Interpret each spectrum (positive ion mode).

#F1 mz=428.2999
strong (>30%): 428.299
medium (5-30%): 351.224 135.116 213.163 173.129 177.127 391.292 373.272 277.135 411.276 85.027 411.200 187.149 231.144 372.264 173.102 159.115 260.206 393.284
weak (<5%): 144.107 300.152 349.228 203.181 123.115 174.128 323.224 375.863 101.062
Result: Best ion formula, uncertain: C23H42NO6+. A better scan would help confirm this. It comes off at 313 s.

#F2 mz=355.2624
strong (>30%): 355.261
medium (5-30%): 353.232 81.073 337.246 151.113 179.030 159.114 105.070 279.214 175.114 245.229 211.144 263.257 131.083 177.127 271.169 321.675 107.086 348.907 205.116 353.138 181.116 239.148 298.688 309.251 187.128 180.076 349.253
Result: By mass alone: 107.086 C8H11+, 105.070 C8H9+. It comes off at 314 s.

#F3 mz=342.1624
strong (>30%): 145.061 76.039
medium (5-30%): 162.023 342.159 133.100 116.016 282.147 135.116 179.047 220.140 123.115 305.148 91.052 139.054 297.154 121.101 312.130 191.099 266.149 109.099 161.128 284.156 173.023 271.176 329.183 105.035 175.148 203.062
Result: By mass alone: 145.061 C5H9N2O3+, 121.101 C9H13+, 76.039 C2H6NO2+. It comes off at 314 s.

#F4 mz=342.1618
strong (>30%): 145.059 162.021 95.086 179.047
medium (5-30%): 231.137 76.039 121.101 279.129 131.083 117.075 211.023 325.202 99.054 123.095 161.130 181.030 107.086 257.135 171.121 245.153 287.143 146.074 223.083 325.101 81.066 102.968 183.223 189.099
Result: By mass alone: 121.101 C9H13+, 107.086 C8H11+, 76.039 C2H6NO2+. It comes off at 315 s.

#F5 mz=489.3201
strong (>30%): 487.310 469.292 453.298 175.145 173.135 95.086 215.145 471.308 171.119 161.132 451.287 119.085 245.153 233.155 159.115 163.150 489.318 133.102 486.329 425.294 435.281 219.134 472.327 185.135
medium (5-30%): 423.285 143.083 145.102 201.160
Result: Best ion formula, uncertain: C29H45O6+. It comes off at 315 s.

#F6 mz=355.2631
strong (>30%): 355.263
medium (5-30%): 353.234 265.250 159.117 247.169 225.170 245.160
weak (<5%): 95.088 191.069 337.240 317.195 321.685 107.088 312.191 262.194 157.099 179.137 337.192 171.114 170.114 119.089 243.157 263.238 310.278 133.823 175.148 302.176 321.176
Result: Best ion formula, uncertain: C24H35O2+. It comes off at 316 s.

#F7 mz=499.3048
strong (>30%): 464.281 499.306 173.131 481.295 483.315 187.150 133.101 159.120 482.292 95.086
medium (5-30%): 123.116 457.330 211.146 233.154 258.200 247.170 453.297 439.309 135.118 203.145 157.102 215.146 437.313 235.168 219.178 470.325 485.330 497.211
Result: Best ion formula, uncertain: C30H43O6+. It comes off at 317 s.

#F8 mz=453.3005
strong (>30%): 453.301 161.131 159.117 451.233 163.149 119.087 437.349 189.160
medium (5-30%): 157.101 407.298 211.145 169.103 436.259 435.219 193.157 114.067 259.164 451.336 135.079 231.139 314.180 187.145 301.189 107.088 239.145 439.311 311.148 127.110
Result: Best ion formula, uncertain: C29H41O4+. It comes off at 317 s.

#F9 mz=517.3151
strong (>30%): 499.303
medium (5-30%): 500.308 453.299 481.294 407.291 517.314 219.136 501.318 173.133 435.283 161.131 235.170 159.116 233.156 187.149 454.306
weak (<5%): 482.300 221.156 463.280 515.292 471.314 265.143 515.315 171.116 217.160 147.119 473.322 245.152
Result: Composition C30H45O7+; not identified further. A better scan would help confirm this. Confidence 0.97. It comes off at 317 s.
Peak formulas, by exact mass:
159.116 C12H15+
235.170 C15H23O2+
453.299 C29H41O4+ loss of CH2O2 + H2O
481.294 C30H41O5+ loss of 2 H2O
499.303 C30H43O6+ loss of H2O
517.314 C30H45O7+ precursor

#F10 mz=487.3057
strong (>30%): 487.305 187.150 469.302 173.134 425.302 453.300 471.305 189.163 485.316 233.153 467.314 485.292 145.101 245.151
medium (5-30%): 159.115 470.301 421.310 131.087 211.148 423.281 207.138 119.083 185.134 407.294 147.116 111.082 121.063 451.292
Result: Best ion formula, uncertain: C29H43O6+. It comes off at 317 s.

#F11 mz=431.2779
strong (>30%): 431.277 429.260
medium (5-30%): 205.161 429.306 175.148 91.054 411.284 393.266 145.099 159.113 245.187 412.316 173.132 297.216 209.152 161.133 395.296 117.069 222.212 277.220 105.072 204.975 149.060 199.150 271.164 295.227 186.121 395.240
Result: Composition C24H40NaO5+; not identified further. A better scan would help confirm this. It comes off at 318 s.

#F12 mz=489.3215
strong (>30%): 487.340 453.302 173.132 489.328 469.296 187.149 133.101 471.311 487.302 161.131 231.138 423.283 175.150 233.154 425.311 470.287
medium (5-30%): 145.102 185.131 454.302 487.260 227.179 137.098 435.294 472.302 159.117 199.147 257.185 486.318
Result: Precursor loses H2O to 471.311, 2 H2O to 453.302. By mass alone: 173.132 C13H17+, 159.117 C12H15+, 145.102 C11H13+, 133.101 C10H13+. It comes off at 319 s.

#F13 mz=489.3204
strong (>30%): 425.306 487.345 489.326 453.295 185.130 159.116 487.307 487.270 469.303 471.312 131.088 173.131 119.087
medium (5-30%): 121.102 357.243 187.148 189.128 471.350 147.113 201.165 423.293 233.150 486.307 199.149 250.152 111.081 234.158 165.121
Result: By mass alone: 147.113 C6H15N2O2+, 111.081 C7H11O+. It comes off at 320 s.

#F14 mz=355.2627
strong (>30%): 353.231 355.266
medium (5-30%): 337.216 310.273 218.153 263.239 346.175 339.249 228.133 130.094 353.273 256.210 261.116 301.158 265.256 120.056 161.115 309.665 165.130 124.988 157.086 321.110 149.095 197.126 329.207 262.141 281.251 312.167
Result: No confident match or formula. It comes off at 321 s.

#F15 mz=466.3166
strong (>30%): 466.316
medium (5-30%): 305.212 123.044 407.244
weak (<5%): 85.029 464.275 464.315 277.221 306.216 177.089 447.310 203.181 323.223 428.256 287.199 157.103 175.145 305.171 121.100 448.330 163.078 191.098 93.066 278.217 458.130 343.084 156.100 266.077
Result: Best ion formula, uncertain: C26H44NO6+. Confidence 0.88. It comes off at 323 s.
Peak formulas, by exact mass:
85.029 C4H5O2+
123.044 C7H7O2+
305.212 C19H29O3+
323.223 C19H31O4+
407.244 C23H35O6+ loss of C3H9N
466.316 C26H44NO6+ precursor

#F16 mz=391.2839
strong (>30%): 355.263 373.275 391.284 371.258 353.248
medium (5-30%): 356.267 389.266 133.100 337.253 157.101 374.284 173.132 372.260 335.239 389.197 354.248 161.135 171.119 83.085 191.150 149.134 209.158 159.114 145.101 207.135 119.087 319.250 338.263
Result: Composition C24H39O4+; not identified further. A better scan would help confirm this. It comes off at 323 s.

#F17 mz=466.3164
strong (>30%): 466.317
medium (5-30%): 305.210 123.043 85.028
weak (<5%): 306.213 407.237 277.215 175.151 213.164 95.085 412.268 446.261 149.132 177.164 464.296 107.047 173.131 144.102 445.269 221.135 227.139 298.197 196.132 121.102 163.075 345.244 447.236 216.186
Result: Best ion formula, uncertain: C26H44NO6+. It comes off at 324 s.

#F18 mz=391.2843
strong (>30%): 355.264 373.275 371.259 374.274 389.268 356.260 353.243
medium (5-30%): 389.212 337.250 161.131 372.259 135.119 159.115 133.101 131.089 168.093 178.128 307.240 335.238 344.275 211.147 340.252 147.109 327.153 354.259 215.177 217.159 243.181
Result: Composition C24H39O4+; not identified further. It comes off at 324 s.

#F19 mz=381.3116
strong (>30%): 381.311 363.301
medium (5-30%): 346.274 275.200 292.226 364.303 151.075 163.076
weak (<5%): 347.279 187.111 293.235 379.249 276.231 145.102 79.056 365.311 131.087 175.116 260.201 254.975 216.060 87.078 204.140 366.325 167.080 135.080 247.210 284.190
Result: Best ion formula, uncertain: C22H41N2O3+. Confidence 0.82. It comes off at 324 s.
Peak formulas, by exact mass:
151.075 C9H11O2+
163.076 C10H11O2+
187.111 C13H15O+
292.226 C18H30NO2+ loss of C4H11NO
346.274 C22H36NO2+ loss of H2O + NH3
363.301 C22H39N2O2+ loss of H2O
381.311 C22H41N2O3+ precursor

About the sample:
Source: Mus musculus
Instrument: maXis
Study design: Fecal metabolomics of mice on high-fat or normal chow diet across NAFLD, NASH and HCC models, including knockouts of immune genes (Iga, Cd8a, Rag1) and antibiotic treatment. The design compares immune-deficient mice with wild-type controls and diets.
Run details: antibiotics: none; treatment: normal chow diet; method: reverse phase C18, ESI positive, maXis Impact HD; extract: ethanol-water (9:1); material: feces; strain: FVB; time: 2-3 months
Study: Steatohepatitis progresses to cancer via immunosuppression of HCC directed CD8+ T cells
